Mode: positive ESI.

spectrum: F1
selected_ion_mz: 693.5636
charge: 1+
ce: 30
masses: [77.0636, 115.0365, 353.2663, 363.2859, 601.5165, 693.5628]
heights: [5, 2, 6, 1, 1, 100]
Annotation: Ion formula probably C40H78NaO7+. Eluted at 6.9 min.
Assigned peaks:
- 693.5628 C40H78NaO7+ (precursor)
- 601.5165 C37H70NaO4+ (C3H8O3 lost)
- 363.2859 C21H40NaO3+
- 353.2663 C19H38NaO4+
- 115.0365 C3H8NaO3+

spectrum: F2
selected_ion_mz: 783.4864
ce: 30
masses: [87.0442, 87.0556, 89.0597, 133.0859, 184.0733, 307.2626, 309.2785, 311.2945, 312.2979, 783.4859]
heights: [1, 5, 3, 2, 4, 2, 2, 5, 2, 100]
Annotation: By mass alone: 133.0859 C6H13O3+, 89.0597 C4H9O2+, 87.0556 C3H7N2O+, 87.0442 C4H7O2+. No formula scored well. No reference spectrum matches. Eluted at 6.9 min.

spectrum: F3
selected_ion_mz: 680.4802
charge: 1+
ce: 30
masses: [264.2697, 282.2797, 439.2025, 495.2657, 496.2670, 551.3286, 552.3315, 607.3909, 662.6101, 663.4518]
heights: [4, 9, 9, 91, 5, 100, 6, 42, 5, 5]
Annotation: Tentatively Tris(2,4-di-tert-butylphenyl)phosphate, CC(C)(C)c1ccc(OP(=O)(Oc2ccc(C(C)(C)C)cc2C(C)(C)C)Oc2ccc(C(C)(C)C)cc2C(C)(C)C)c(C(C)(C)C)c1 (C42H63O4P, [M+NH4]+). Eluted at 7.0 min.
Assigned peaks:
- 663.4518 C42H64O4P+ (NH3 lost)
- 607.3909 C38H56O4P+ (C4H11N lost)
- 551.3286 C34H48O4P+
- 495.2657 C30H40O4P+
- 439.2025 C26H32O4P+
- 282.2797 C18H36NO+
Candidates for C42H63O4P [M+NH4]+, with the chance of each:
- 0.62 Tris(2,4-di-tert-butylphenyl)phosphate, CC(C)(C)c1ccc(OP(=O)(Oc2ccc(C(C)(C)C)cc2C(C)(C)C)Oc2ccc(C(C)(C)C)cc2C(C)(C)C)c(C(C)(C)C)c1
- 0.38 other

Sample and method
Organism or sample type: Lacticaseibacillus casei
Acquired on: Thermo Orbitrap Exploris 120
Genotype: wild type
Time: 2 hours
Method: positive ion mode, reversed phase
Treatment: hydrogen peroxide oxidative stress
Dose: 1.5 mM
Medium: MRS
Material: bacterial cells
Project: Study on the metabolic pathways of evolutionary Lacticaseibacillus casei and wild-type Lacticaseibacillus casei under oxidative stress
